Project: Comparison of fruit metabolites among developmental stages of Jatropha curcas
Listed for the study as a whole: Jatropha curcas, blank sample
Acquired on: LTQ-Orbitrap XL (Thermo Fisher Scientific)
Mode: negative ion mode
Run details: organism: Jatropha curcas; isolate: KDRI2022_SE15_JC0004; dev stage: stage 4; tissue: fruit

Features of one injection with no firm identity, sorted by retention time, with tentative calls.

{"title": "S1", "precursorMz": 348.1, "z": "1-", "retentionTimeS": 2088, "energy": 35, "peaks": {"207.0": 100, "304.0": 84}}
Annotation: Tentatively Ampicillin, CC1(C)SC2C(NC(=O)C(N)c3ccccc3)C(=O)N2C1C(=O)O or a related isomer (C16H19N3O4S, [M-H]-). This scan alone may not settle the call.
Chance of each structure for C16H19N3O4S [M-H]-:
- Ampicillin, CC1(C)SC2C(NC(=O)C(N)c3ccccc3)C(=O)N2C1C(=O)O, p=0.68
- Penicillin T, CC1(C)SC2C(NC(=O)Cc3ccc(N)cc3)C(=O)N2C1C(=O)O, p=0.03
- something else, p=0.29

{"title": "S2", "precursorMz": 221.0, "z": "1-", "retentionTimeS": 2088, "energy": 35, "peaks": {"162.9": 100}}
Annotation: Ion formula probably C8H5Cl2O3-. The selected precursor is its M+2 isotope peak.

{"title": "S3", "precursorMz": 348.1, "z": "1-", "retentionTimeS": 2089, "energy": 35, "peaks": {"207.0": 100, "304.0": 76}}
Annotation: Tentatively Ampicillin, CC1(C)SC2C(NC(=O)C(N)c3ccccc3)C(=O)N2C1C(=O)O or a related isomer (C16H19N3O4S, [M-H]-). This scan alone may not settle the call.
Chance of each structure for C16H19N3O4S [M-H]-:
- Ampicillin, CC1(C)SC2C(NC(=O)C(N)c3ccccc3)C(=O)N2C1C(=O)O, p=0.68
- Penicillin T, CC1(C)SC2C(NC(=O)Cc3ccc(N)cc3)C(=O)N2C1C(=O)O, p=0.03
- something else, p=0.29

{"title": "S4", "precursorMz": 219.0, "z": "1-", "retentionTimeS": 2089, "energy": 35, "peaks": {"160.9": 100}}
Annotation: Ion formula probably C8H5Cl2O3-. This scan alone may not settle the call.

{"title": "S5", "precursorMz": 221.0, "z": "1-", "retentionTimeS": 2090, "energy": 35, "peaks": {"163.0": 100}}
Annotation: Ion formula probably C8H5Cl2O3-. The selected precursor is its M+2 isotope peak.

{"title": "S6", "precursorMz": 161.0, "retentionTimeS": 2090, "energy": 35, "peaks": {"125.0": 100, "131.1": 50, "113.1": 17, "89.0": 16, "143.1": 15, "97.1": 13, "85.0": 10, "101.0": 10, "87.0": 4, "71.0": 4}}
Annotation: Ion formula probably C6H3Cl2O-. May be an in-source fragment.

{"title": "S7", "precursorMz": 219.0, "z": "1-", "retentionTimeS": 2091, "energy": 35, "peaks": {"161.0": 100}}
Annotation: Ion formula probably C8H5Cl2O3-.

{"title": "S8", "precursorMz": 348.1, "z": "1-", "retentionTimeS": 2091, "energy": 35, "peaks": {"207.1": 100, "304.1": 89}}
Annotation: Tentatively Ampicillin, CC1(C)SC2C(NC(=O)C(N)c3ccccc3)C(=O)N2C1C(=O)O or a related isomer (C16H19N3O4S, [M-H]-). This scan alone may not settle the call.
Chance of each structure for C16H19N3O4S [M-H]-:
- Ampicillin, CC1(C)SC2C(NC(=O)C(N)c3ccccc3)C(=O)N2C1C(=O)O, p=0.68
- Penicillin T, CC1(C)SC2C(NC(=O)Cc3ccc(N)cc3)C(=O)N2C1C(=O)O, p=0.03
- something else, p=0.29
